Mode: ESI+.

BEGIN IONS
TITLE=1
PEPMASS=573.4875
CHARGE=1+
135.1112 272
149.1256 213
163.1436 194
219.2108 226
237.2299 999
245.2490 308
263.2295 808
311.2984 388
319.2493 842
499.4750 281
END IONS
Ion formula probably C37H65O4+. RT = 24.1 min

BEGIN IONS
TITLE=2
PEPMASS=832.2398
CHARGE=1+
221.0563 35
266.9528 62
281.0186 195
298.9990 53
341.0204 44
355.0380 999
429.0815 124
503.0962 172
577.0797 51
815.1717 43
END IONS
Reads as siloxane background ion. This scan alone may not settle the call. Confidence 0.93. RT = 23.7 min

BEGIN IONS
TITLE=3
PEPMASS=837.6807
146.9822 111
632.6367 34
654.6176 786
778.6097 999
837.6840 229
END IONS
Neutral losses: C3H9N to 778.6097. Probably SM 42:1;O2, C47H95N2O6P, as [M+Na]+. Confidence 0.78. RT = 23.7 min

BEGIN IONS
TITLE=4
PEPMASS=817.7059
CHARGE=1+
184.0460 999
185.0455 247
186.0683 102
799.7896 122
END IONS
Ion formula probably C47H96N2O6P+. What was isolated is the M+2 isotope of that ion. RT = 23.7 min

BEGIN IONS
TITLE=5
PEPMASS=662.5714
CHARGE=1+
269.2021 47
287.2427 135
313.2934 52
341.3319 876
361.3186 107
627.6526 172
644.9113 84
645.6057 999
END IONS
Ion formula probably C41H76NO5+. This scan alone may not settle the call. Much of the strong signal is not assigned to this ion. RT = 23.6 min

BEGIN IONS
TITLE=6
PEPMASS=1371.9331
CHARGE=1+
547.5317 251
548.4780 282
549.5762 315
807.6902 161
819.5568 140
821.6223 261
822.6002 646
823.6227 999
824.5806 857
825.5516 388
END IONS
Ion formula probably C75H137O17P2+. Another ion of the same compound would help confirm this. Much of the strong signal is not assigned to this ion. RT = 24.1 min

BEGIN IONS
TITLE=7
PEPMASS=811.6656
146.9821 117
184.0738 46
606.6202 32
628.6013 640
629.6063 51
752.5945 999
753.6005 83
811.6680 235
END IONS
Neutral losses: C3H9N to 752.5945. Probably SM 40:0;O2, C45H93N2O6P, as [M+Na]+. Confidence 0.76. RT = 23.8 min

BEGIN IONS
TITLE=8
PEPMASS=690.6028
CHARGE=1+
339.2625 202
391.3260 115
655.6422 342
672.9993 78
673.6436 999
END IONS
Reads as inorganic or metal-containing ion. Confidence 0.80. RT = 24.1 min

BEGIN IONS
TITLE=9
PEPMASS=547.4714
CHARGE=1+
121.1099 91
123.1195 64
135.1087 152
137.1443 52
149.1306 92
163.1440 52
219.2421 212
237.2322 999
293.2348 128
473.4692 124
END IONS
Ion formula probably C35H63O4+. This scan alone may not settle the call. Much of the strong signal is not assigned to this ion. RT = 24.0 min

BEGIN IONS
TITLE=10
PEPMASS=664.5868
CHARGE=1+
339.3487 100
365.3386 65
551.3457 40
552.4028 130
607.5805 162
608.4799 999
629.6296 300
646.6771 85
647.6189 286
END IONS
Ion formula probably C41H78NO5+. This scan alone may not settle the call. Much of the strong signal is not assigned to this ion. RT = 23.8 min

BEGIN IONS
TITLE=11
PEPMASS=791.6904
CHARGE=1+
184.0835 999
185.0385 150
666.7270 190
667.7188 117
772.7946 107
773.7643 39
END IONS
Tentatively the lipid SM 40:0;O2 (C45H93N2O6P, [M+H]+). What was isolated is the M+2 isotope of that ion. Confidence 0.56. RT = 23.8 min

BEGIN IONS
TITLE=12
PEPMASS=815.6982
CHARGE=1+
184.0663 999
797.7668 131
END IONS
Ion formula probably C47H96N2O6P+. RT = 24.0 min

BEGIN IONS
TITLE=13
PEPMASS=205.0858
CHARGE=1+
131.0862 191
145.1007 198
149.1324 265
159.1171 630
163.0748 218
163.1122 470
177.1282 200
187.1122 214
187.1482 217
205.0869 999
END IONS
Neutral losses: C2H2O to 163.0748, C2H2O3 to 131.0862. Composition C12H13O3+; not identified further. This scan alone may not settle the call. RT = 24.1 min

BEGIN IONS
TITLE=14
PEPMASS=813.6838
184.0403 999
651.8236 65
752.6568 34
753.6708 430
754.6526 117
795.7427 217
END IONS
Tentatively the lipid SM 42:2;O2 (C47H93N2O6P, [M+H]+). This scan alone may not settle the call. Confidence 0.59. RT = 23.9 min

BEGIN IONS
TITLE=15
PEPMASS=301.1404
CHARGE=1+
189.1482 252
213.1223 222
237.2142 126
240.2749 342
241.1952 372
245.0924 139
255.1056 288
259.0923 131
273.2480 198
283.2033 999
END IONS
Ion formula probably C16H22NaO4+. This scan alone may not settle the call. Much of the strong signal is not assigned to this ion. RT = 23.6 min

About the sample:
Organism or sample type: Homo sapiens
Instrument: LTQ Orbitrap Velos
Sample: extract: chloroform/methanol lipid phase (MPLEx); method: lipidomics LC-MS/MS positive mode, LTQ Orbitrap Velos; treatment: mock infection (no virus); time: 24 h; material: hepatocarcinoma cell line cells
Project: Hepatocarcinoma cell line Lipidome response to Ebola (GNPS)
Tags: omics, lipidomics, Ebola
